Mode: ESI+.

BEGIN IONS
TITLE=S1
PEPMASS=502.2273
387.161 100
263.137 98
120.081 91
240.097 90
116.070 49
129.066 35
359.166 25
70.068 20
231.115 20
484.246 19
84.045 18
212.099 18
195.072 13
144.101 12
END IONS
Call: Likely formula C24H31N5O7 ([M+H]+, ion C24H32N5O7+). Estimated probability 0.98. RT 662 s.
Fragment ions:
  84.045 C4H6NO+
  116.070 C5H10NO2+
  120.081 C8H10N+
  129.066 C5H9N2O2+
  144.101 C7H14NO2+
  195.072 C4H11N4O5+
  240.097 C10H14N3O4+
  359.166 C15H25N3O7+•
Possible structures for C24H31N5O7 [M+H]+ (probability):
  NC(=O)CCC(NC(=O)C1CCC(=O)N1)C(=O)NC(Cc1ccccc1)C(=O)N1CCCC1C(=O)O (in silico) (17%)
  something else (83%)

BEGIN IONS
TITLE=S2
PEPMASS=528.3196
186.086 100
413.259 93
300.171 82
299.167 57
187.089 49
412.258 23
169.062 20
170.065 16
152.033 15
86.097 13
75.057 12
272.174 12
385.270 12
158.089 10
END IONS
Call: Likely formula C24H42N6O7 ([M+H]+, ion C24H43N6O7+). The selected precursor is its M+1 isotope peak. Estimated probability 0.89. RT 675 s.

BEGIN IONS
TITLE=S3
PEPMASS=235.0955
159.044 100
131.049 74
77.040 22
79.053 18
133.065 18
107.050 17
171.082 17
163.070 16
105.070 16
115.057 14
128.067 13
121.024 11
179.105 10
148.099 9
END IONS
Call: Likely formula C13H14O4 ([M+H]+, ion C13H15O4+). Estimated probability 0.85. RT 674 s.
Fragment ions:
  79.053 C6H7+
  105.070 C8H9+
  107.050 C7H7O+
  131.049 C9H7O+
  133.065 C9H9O+
  159.044 C10H7O2+ (C3H8O2 lost)
  171.082 C12H11O+ (CH2O2 + H2O lost)
Possible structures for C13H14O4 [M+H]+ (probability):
  1'-Acetoxychavicol acetate, C=CC(OC(C)=O)c1ccc(OC(C)=O)cc1 (23%)
  Artemidiol, CCC(O)C(O)c1cc2ccccc2c(=O)o1 (8%)
  something else (69%)

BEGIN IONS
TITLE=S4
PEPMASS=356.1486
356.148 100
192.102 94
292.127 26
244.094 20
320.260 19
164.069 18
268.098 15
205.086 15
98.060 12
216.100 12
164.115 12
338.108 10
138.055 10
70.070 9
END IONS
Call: Likely formula C20H21NO5 ([M+H]+, ion C20H22NO5+). Estimated probability 0.81. RT 674 s.
Fragment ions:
  98.060 C5H8NO+
  138.055 C7H8NO2+
  192.102 C11H14NO2+
  205.086 C12H13O3+
  268.098 C16H14NO3+ (C4H8O2 lost)
  356.148 precursor

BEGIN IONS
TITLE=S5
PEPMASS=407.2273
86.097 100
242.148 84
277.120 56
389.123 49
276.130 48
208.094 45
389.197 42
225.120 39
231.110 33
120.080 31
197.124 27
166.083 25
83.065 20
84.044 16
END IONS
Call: Tentative composition C20H31N4O5+. Estimated probability 0.57. RT 668 s.
Fragment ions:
  84.044 C4H6NO+
  86.097 C5H12N+
  120.080 C8H10N+
  166.083 C4H12N3O4+
  197.124 C5H17N4O4+
  208.094 C9H12N4O2+•
  225.120 C6H17N4O5+
  231.110 C8H15N4O4+
  277.120 C14H17N2O4+
  389.197 C20H27N3O5+•
Possible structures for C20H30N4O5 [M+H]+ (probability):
  Ile-Gln-Phe, CCC(C)C(N)C(=O)NC(CCC(N)=O)C(=O)NC(Cc1ccccc1)C(=O)O (18%)
  Gln-Ile-Phe, CCC(C)C(NC(=O)C(N)CCC(N)=O)C(=O)NC(Cc1ccccc1)C(=O)O (11%)
  Leu-Gln-Phe, CC(C)CC(N)C(=O)NC(CCC(N)=O)C(=O)NC(Cc1ccccc1)C(=O)O (7%)
  Gln-Leu-Phe, CC(C)CC(NC(=O)C(N)CCC(N)=O)C(=O)NC(Cc1ccccc1)C(=O)O (4%)
  something else (60%)

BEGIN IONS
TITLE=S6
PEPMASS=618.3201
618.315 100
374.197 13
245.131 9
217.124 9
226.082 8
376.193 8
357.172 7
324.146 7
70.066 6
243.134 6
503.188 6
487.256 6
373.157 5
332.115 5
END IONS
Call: Fragments with one fitting formula: 70.066 C4H8N+. No confident formula. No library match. RT 663 s.

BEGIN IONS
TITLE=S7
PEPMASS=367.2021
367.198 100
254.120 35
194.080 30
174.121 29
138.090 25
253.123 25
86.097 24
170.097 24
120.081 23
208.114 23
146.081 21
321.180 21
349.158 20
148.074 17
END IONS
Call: Fragments with one fitting formula: 170.097 C12H12N+, 146.081 C6H12NO3+, 120.081 C8H10N+, 86.097 C5H12N+. No confident formula. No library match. RT 670 s.

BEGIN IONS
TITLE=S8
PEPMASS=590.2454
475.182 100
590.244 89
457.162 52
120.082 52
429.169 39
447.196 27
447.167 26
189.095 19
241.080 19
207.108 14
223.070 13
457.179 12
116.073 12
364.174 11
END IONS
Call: Fragments with one fitting formula: 120.082 C8H10N+. No confident formula. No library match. RT 666 s.

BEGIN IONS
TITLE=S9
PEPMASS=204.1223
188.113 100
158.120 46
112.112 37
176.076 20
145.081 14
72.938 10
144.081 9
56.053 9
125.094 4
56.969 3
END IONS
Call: The ion is C9H18NO4+. RT 676 s.

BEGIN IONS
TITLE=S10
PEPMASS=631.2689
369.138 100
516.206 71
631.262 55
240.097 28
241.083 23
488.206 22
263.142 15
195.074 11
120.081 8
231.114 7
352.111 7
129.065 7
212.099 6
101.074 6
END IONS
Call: Fragments with one fitting formula: 120.081 C8H10N+. No confident formula. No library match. RT 666 s.

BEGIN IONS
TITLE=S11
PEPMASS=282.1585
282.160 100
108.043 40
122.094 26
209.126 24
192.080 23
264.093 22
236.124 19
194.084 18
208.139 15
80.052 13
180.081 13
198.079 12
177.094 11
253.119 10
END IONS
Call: No confident formula. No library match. RT 669 s.

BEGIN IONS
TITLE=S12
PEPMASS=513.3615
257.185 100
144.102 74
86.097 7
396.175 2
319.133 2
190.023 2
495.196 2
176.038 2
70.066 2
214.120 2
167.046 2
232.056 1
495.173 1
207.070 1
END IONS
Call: Tentative composition C26H49N4O6+. Estimated probability 0.81. RT 662 s.
Fragment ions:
  86.097 C5H12N+
  144.102 C7H14NO2+
  257.185 C13H25N2O3+

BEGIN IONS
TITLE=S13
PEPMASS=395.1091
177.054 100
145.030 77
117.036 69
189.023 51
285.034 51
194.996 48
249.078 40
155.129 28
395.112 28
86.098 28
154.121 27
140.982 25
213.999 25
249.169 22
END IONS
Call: No confident formula. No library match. RT 669 s.

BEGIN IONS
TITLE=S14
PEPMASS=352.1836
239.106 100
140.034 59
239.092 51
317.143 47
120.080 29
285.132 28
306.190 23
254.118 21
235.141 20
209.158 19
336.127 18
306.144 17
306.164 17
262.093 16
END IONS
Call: Losses from the precursor: C2H6O to 306.144. No confident formula. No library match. RT 664 s.

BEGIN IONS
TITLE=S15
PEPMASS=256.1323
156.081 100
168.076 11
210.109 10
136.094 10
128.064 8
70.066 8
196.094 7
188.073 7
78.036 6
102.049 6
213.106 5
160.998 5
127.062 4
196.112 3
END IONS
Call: Fragments with one fitting formula: 156.081 C11H10N+. Formula candidates: C16H18NO2+ 0.66. If right, neutral C16H17NO2, [M+H]+. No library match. RT 674 s.

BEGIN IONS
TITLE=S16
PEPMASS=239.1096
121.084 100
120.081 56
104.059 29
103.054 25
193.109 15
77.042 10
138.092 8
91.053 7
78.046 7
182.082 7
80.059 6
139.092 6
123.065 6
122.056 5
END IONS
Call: The ion is C12H16NO4+. The selected precursor is its M+1 isotope peak. RT 663 s.

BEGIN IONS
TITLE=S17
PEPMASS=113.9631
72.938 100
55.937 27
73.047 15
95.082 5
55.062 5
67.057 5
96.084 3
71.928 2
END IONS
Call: Reads as inorganic or metal-containing ion. Estimated probability 0.80. RT 673 s.

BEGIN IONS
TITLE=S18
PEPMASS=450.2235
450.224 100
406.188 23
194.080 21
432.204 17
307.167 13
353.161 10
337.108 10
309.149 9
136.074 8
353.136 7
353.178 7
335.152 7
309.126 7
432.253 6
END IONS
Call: No confident formula. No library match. RT 675 s.

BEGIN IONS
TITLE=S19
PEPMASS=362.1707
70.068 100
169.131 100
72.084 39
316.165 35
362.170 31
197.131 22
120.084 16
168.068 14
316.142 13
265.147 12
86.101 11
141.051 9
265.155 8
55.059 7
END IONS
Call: Tentative composition C18H24N3O5+. Another ion of the same compound would help confirm this. Some main peaks are unassigned, so the spectrum may be mixed. RT 666 s.

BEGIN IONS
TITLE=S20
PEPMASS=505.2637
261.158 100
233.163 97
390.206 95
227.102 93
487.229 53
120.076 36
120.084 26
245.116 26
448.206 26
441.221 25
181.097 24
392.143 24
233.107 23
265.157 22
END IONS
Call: No confident formula. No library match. RT 664 s.

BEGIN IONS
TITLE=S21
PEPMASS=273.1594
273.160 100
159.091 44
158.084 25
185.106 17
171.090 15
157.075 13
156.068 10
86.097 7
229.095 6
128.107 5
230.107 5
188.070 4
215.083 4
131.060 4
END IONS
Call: Likely formula C16H20N2O2 ([M+H]+, ion C16H21N2O2+). Estimated probability 0.83. RT 675 s.
Fragment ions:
  86.097 C5H12N+
  128.107 C7H14NO+
  131.060 C8H7N2+
  156.068 C10H8N2+•
  158.084 C10H10N2+•
  159.091 C10H11N2+
  188.070 C11H10NO2+ (C5H11N lost)
  215.083 C12H11N2O2+ (C4H10 lost)
  273.160 precursor

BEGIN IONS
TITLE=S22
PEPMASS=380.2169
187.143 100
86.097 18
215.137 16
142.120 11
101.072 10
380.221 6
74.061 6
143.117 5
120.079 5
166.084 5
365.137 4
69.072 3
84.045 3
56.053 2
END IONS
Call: Tentatively Thr-Ile-Phe, CCC(C)C(NC(=O)C(N)C(C)O)C(=O)NC(Cc1ccccc1)C(=O)O or a related isomer (C19H29N3O5, [M+H]+). Likely class: Polypeptides. Estimated probability 0.53. RT 674 s.
Fragment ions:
  74.061 C3H8NO+
  86.097 C5H12N+
  101.072 C4H9N2O+
  187.143 C9H19N2O2+
  380.221 precursor
Possible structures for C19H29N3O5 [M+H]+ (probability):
  Thr-Ile-Phe, CCC(C)C(NC(=O)C(N)C(C)O)C(=O)NC(Cc1ccccc1)C(=O)O (34%)
  Thr-Leu-Phe, CC(C)CC(NC(=O)C(N)C(C)O)C(=O)NC(Cc1ccccc1)C(=O)O (7%)
  something else (59%)

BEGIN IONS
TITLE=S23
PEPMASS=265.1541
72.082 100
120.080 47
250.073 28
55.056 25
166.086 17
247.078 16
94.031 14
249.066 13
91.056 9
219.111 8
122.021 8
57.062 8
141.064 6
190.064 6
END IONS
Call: The ion is C14H21N2O3+. This scan alone may not settle the call. Some main peaks are unassigned, so the spectrum may be mixed. RT 665 s.

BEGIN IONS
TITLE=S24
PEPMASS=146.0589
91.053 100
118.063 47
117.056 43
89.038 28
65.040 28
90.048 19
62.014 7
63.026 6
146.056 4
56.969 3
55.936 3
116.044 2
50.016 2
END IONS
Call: The ion is C9H8NO+. This scan alone may not settle the call. Estimated probability 0.95. RT 665 s.
Fragment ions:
  65.040 C5H5+ (C4H3NO lost)
  89.038 C7H5+ (C2H3NO lost)
  91.053 C7H7+ (C2HNO lost)

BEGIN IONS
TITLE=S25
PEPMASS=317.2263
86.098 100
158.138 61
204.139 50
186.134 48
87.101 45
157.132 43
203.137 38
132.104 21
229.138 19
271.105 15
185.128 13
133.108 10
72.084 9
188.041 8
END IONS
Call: Tentative composition C15H30N3O4+. The selected precursor is its M+1 isotope peak. RT 664 s.

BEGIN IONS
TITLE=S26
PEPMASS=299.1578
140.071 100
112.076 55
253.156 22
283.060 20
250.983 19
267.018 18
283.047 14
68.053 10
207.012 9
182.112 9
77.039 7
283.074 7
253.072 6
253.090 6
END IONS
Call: Fragments with one fitting formula: 112.076 C6H10NO+, 77.039 C6H5+. Formula candidates: C14H23N2O5+ 0.20. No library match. RT 663 s.

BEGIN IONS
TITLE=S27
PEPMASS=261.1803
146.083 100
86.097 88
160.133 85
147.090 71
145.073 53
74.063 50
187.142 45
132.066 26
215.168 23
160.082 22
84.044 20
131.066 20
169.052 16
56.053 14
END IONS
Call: Tentative composition C12H25N2O4+. Estimated probability 0.60. RT 666 s.
Fragment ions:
  84.044 C4H6NO+
  86.097 C5H12N+
  132.066 C5H10NO3+
  146.083 C9H10N2+•
  160.133 C8H18NO2+

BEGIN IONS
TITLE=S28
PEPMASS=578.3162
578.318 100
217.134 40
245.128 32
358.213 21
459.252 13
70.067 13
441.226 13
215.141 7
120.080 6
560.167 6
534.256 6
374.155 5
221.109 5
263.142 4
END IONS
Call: Tentative composition C28H44N5O8+. Estimated probability 0.65. RT 670 s.
Fragment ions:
  120.080 C8H10N+
  215.141 C13H17N3+•
  217.134 C13H17N2O+
  221.109 C15H13N2+
  245.128 C14H17N2O2+
  358.213 C20H28N3O3+
  374.155 C15H24N3O8+
  459.252 C25H35N2O6+
  534.256 C25H36N5O8+ (C3H8 lost)
  578.318 precursor
Possible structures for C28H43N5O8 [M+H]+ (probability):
  CC(C)CC(NC(=O)C(NC(=O)C(Cc1ccccc1)NC(=O)C1CCCN1C(=O)C(N)C(C)O)C(C)O)C(=O)O (in silico) (8%)
  CC(C)CC(NC(=O)C(Cc1ccccc1)NC(=O)C1CCCN1C(=O)C(NC(=O)C(N)C(C)O)C(C)O)C(=O)O (in silico) (4%)
  something else (88%)

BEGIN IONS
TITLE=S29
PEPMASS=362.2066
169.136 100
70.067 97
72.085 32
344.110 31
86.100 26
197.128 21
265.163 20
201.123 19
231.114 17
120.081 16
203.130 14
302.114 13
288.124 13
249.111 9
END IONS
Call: Likely formula C19H27N3O4 ([M+H]+, ion C19H28N3O4+). Some main peaks are unassigned, so the spectrum may be mixed. RT 667 s.

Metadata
Source given for the study: vinegar
Acquired on: Agilent 5977B,  TripleTOF5600
Run details: material: commercial vinegar
Project: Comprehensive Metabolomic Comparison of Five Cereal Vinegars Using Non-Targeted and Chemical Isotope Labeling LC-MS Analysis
